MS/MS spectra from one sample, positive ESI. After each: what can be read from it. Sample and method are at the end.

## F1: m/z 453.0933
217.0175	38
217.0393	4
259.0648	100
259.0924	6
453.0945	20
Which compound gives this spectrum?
Candidate ion formulas, none certain: C17H22N2NaO9S+ 0.29. RT = 664 s

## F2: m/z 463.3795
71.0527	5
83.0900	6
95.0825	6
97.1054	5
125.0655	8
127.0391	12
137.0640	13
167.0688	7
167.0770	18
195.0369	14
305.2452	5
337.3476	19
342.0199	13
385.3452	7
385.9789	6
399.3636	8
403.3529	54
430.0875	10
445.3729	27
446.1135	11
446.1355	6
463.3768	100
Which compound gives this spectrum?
Ion formula probably C29H51O4+. A better scan would help confirm this. RT = 679 s

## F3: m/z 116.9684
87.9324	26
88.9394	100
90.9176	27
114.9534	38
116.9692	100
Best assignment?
Likely inorganic or metal-containing ion. Confidence 0.80. RT = 681 s

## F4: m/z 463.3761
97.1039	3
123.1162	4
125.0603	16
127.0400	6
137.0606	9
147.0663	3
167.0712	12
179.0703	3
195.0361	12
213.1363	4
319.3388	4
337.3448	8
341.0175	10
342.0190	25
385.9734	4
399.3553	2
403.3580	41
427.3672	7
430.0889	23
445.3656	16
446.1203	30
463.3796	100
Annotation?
Ion formula probably C29H51O4+. A better scan would help confirm this. RT = 705 s

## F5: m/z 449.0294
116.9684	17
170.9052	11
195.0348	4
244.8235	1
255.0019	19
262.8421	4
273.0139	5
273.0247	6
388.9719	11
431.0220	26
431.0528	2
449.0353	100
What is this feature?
Likely inorganic or metal-containing ion. Confidence 0.80. RT = 783 s

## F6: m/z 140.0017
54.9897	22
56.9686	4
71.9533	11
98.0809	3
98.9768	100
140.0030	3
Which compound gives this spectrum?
Likely inorganic or metal-containing ion. Confidence 0.80. RT = 788 s

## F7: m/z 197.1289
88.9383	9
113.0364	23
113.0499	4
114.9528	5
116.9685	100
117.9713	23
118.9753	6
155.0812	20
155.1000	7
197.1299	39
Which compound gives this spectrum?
Ion formula probably C10H17N2O2+. This ion alone may not settle the call. RT = 792 s

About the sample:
Species: Rattus norvegicus
This injection: method: QTOF positive mode; material: plasma
Project: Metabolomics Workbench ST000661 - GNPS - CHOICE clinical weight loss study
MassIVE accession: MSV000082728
